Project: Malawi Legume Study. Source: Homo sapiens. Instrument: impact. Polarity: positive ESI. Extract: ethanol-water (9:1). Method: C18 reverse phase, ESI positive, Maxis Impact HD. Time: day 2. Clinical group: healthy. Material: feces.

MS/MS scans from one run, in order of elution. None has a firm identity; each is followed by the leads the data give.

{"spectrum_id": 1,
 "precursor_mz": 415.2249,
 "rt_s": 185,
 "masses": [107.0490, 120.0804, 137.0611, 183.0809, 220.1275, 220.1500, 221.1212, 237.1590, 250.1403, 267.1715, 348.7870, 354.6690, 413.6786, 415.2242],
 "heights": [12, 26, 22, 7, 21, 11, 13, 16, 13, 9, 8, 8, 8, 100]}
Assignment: Best ion formula, uncertain: C23H31N2O5+. This scan alone may not settle the call.

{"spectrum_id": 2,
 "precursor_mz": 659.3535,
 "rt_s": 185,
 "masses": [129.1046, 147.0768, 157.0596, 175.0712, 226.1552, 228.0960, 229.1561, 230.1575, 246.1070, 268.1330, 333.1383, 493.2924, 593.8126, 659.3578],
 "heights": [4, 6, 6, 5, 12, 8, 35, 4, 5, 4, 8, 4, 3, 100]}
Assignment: Fragments with one fitting formula: 157.0596 C6H9N2O3+. Formula: undetermined. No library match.

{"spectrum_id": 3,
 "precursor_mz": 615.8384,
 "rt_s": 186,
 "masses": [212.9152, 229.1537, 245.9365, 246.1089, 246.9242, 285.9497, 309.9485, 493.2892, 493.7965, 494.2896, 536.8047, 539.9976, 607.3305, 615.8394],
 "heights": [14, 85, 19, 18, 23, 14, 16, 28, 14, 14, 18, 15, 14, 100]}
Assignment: Likely inorganic or metal-containing ion.

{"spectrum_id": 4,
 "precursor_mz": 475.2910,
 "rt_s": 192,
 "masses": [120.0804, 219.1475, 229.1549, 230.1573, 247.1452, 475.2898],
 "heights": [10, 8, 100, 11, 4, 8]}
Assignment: Best ion formula, uncertain: C25H39N4O5+. This scan alone may not settle the call.

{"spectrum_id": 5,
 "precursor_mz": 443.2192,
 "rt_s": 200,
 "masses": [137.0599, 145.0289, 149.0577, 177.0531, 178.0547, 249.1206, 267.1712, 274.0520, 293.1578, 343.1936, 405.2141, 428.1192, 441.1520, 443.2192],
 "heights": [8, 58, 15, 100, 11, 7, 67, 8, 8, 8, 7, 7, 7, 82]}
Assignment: Best ion formula, uncertain: C24H31N2O6+.

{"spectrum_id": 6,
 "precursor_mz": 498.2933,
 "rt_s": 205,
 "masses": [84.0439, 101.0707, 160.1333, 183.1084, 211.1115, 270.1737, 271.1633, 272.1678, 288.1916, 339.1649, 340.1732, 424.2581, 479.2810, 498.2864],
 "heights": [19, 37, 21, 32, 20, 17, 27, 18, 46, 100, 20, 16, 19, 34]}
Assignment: Fragments with one fitting formula: 160.1333 C8H18NO2+, 101.0707 C4H9N2O+, 84.0439 C4H6NO+. Formula: undetermined. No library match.

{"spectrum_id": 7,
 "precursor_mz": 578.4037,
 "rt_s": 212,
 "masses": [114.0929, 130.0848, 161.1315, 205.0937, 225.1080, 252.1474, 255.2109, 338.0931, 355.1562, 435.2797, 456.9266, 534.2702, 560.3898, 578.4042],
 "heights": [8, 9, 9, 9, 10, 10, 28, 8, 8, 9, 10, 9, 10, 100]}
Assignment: Precursor loses H2O to 560.3898. Best ion formula, uncertain: C33H56NO7+. This scan alone may not settle the call.

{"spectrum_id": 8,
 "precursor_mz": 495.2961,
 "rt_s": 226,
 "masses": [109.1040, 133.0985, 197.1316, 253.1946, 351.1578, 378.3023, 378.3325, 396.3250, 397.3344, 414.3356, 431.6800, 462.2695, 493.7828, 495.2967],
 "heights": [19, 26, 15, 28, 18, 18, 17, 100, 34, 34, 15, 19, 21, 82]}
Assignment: Formula: undetermined. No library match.

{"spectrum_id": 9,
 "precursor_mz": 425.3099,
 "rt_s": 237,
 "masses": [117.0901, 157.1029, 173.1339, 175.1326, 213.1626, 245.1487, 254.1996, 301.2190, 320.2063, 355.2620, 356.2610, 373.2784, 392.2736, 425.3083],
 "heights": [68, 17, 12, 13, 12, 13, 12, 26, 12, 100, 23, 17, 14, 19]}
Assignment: Best ion formula, uncertain: C21H45O8+. Some main peaks are unassigned, so the spectrum may be mixed.

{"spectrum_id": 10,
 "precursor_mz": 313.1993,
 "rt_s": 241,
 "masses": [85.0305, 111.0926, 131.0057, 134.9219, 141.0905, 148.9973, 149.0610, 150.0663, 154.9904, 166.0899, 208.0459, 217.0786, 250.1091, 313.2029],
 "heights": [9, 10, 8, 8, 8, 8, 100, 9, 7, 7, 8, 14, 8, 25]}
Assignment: Best ion formula, uncertain: C17H29O5+. This scan alone may not settle the call.

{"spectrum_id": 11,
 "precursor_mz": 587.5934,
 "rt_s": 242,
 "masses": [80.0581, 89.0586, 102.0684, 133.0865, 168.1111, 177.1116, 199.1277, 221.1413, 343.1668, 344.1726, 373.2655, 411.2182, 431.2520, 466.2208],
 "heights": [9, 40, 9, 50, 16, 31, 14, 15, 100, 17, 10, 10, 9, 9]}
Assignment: Fragments with one fitting formula: 133.0865 C6H13O3+, 89.0586 C4H9O2+. Formula: undetermined. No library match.

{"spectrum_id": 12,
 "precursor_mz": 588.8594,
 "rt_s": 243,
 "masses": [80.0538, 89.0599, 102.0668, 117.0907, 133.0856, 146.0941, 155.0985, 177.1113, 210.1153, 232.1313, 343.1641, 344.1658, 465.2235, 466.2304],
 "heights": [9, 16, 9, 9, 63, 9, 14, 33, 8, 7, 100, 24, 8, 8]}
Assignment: Fragments with one fitting formula: 89.0599 C4H9O2+. Formula: undetermined. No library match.

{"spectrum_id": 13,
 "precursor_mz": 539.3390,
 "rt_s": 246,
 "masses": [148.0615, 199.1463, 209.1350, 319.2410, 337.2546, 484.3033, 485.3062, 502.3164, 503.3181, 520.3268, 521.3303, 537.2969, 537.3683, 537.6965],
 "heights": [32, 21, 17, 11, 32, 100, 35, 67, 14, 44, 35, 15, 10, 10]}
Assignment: Formula: undetermined. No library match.

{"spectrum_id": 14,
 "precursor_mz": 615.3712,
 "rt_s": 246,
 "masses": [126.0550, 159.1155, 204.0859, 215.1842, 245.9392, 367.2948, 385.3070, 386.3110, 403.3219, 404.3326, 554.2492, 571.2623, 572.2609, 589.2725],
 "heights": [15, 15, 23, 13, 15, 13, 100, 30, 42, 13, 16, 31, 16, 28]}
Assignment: C32H55O11+; most likely C32H54O11 as [M+H]+. No structure assigned.

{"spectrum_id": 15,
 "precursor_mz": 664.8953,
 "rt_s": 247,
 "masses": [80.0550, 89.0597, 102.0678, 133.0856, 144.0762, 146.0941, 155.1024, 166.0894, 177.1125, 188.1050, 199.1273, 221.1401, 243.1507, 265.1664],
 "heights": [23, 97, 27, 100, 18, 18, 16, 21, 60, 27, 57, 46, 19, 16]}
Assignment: Fragments with one fitting formula: 144.0762 C5H10N3O2+, 89.0597 C4H9O2+. Formula: undetermined. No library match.

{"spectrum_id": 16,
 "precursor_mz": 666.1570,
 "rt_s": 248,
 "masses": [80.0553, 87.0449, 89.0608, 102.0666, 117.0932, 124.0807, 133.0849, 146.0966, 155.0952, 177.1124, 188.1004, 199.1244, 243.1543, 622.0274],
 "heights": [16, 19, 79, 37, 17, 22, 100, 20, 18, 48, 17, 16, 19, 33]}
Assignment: Fragments with one fitting formula: 146.0966 C10H12N+, 87.0449 C4H7O2+. Formula: undetermined. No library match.

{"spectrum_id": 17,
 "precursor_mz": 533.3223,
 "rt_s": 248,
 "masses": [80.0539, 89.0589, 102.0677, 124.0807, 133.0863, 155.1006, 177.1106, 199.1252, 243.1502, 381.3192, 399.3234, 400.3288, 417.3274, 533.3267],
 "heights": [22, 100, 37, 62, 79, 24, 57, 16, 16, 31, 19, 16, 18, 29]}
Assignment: Best ion formula, uncertain: C27H50O8P+. This scan alone may not settle the call.

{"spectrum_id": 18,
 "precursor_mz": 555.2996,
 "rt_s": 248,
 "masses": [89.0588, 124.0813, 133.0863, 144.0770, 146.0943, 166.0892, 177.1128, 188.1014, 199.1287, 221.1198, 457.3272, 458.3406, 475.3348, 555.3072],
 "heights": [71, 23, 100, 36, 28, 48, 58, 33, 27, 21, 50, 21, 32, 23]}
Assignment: Best ion formula, uncertain: C27H48NaO8S+. This scan alone may not settle the call.

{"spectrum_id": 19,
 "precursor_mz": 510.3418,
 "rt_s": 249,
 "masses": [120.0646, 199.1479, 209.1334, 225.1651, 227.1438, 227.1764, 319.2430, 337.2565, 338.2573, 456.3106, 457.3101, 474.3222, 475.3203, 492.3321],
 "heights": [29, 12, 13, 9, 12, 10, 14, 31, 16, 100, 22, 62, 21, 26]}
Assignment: Precursor loses H2O to 492.3321, 3 H2O to 456.3106. C28H48NO7+; most likely C28H47NO7 as [M+H]+. No structure assigned. Class: Steroids and steroid derivatives. This scan alone may not settle the call.
Chance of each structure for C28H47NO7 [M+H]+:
CC(CCC(=O)NC(CCO)C(=O)O)C1CCC2C3C(O)CC4CC(O)CCC4(C)C3CC(O)C12C (in silico), p=0.10
Thr-CA, CC(O)C(NC(=O)CCC(C)C1CCC2C3C(O)CC4CC(O)CCC4(C)C3CC(O)C12C)C(=O)O, p=0.03
none of these, p=0.87

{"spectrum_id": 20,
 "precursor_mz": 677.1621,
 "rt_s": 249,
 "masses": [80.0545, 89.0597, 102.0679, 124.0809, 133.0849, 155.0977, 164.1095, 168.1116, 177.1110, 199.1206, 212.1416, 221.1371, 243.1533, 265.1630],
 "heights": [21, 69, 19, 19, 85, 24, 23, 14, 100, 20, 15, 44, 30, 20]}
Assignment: Fragments with one fitting formula: 89.0597 C4H9O2+. Formula: undetermined. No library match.

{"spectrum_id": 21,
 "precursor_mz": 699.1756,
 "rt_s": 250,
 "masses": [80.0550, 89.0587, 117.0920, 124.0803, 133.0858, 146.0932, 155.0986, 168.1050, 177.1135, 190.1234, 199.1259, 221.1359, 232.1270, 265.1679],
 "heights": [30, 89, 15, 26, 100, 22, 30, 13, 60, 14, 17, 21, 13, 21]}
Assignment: Fragments with one fitting formula: 89.0587 C4H9O2+. Formula: undetermined. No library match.

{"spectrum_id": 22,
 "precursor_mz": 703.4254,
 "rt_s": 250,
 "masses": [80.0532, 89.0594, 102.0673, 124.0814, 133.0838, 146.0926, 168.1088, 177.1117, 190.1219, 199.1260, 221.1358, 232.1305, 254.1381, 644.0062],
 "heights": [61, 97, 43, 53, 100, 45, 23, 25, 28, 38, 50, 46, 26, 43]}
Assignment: Best ion formula, uncertain: C36H63O13+. Another ion of the same compound would help confirm this. Some main peaks are unassigned, so the spectrum may be mixed.

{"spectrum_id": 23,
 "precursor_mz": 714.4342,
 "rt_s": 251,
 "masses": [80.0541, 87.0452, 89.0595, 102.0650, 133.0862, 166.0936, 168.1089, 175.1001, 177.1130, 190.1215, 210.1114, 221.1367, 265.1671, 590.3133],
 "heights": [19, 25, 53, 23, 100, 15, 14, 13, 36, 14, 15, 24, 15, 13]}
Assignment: Fragments with one fitting formula: 133.0862 C6H13O3+, 102.0650 C3H8N3O+, 89.0595 C4H9O2+. Formula: undetermined. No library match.

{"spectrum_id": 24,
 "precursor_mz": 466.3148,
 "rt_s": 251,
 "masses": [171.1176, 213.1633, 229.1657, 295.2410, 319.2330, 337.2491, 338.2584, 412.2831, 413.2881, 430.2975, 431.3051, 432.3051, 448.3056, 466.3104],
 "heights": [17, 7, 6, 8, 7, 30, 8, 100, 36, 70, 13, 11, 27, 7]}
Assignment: Precursor loses 3 H2O to 412.2831. [M+H]+ of C26H43NO6; probably glycocholic acid, CC(CCC(=O)NCC(=O)O)C1CCC2C3C(O)CC4CC(O)CCC4(C)C3CC(O)C12C or a near isomer. Class: Steroids and steroid derivatives. This scan alone may not settle the call.
Chance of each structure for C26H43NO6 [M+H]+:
glycohyocholic acid, CC(CCC(=O)NCC(=O)O)C1CCC2C3C(O)C(O)C4CC(O)CCC4(C)C3CCC12C, p=0.08
CC(CCC(=O)NCC(=O)O)C1CCC2C3(O)CCC4CC(O)CCC4(C)C3CC(O)C12C, p=0.06
glycocholic acid, CC(CCC(=O)NCC(=O)O)C1CCC2C3C(O)CC4CC(O)CCC4(C)C3CC(O)C12C, p=0.06
none of these, p=0.80

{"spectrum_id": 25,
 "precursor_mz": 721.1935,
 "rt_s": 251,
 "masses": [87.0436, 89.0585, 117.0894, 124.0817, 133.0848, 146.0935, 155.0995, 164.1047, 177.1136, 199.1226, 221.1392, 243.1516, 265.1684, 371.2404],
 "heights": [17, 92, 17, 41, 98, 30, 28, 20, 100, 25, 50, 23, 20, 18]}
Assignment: Fragments with one fitting formula: 89.0585 C4H9O2+, 87.0436 C4H7O2+. Formula: undetermined. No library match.

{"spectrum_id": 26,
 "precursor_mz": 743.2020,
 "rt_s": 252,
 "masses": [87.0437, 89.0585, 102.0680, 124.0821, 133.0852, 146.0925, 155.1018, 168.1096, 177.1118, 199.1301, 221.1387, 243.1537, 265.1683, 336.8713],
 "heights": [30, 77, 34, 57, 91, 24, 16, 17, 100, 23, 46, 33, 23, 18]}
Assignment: Fragments with one fitting formula: 89.0585 C4H9O2+, 87.0437 C4H7O2+. Formula: undetermined. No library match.

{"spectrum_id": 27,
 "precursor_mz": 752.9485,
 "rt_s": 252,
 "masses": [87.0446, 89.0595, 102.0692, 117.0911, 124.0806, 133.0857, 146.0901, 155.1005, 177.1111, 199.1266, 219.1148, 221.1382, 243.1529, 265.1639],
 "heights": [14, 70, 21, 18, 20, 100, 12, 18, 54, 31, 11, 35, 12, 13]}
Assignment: Fragments with one fitting formula: 117.0911 C6H13O2+, 89.0595 C4H9O2+, 87.0446 C4H7O2+. Formula: undetermined. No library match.

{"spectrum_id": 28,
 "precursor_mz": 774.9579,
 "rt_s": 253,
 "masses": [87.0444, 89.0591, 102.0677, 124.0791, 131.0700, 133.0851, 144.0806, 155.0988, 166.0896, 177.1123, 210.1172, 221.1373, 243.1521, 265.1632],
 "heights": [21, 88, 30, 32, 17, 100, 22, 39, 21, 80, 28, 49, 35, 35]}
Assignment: Fragments with one fitting formula: 144.0806 C10H10N+, 89.0591 C4H9O2+, 87.0444 C4H7O2+. Formula: undetermined. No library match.

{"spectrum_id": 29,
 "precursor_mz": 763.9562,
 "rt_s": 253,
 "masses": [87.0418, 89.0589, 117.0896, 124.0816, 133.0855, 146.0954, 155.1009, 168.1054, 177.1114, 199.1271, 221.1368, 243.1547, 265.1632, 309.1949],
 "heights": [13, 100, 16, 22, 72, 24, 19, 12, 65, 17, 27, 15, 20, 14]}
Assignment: Fragments with one fitting formula: 146.0954 C10H12N+, 89.0589 C4H9O2+. Formula: undetermined. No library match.
